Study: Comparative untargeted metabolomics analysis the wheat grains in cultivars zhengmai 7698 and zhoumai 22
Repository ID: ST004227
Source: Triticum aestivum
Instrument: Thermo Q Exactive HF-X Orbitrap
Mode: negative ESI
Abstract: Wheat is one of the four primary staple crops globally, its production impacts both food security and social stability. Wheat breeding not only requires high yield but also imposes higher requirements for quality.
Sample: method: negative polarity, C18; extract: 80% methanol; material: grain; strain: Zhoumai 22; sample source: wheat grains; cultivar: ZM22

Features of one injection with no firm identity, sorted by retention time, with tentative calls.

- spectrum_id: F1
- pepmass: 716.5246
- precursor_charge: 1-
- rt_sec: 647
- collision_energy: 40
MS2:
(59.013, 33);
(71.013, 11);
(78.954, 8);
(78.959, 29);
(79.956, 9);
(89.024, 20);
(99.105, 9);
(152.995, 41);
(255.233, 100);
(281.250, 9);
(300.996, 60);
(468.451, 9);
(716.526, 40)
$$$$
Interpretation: Ion formula probably C39H75NO8P-.

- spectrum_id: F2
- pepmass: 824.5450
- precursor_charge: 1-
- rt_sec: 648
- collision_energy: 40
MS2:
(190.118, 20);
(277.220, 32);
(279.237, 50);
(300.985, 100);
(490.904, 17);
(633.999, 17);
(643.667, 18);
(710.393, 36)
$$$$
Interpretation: Ion formula probably C45H79NO10P-. Some main peaks are unassigned, so the spectrum may be mixed.

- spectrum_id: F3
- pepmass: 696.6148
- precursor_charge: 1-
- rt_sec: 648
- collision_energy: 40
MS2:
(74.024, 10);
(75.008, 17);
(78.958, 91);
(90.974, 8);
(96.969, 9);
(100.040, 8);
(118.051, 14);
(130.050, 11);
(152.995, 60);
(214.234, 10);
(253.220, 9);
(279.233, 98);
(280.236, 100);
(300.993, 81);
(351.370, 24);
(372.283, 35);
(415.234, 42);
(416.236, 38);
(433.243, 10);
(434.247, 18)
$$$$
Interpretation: Not annotated. The spectrum may be mixed.

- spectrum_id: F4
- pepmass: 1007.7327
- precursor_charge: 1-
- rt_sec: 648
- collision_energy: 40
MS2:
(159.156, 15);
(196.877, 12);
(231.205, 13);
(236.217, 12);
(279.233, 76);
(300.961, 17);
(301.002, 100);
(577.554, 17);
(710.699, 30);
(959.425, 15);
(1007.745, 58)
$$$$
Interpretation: Ion formula probably C58H104O11P-. This scan alone may not settle the call.

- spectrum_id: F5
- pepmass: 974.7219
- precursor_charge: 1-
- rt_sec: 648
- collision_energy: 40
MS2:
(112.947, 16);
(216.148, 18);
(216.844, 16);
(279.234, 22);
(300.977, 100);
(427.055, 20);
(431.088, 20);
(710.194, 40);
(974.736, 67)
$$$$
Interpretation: Ion formula probably C57H101NO9P-.

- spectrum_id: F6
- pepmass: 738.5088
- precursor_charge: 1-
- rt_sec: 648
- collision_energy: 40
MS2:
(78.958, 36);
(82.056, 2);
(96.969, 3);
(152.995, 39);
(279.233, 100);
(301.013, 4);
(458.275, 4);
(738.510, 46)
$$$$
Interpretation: Fragments: 152.995 C3H6O5P-, 78.958 O3P-. The ion is C41H73NO8P-.

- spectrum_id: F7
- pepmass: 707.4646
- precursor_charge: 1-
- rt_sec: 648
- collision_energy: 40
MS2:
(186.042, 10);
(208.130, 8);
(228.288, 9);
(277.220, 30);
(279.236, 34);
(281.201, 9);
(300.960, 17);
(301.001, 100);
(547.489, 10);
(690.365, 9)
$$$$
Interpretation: Tentative formulas, best first: C34H69N4O7P2-, score 0.26.

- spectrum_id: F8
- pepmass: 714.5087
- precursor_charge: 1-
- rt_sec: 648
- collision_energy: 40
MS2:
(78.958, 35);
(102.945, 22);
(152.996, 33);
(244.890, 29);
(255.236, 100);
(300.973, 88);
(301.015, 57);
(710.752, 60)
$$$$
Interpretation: Ion formula probably C39H73NO8P-. This scan alone may not settle the call. Some main peaks are unassigned, so the spectrum may be mixed. The spectrum may be mixed.
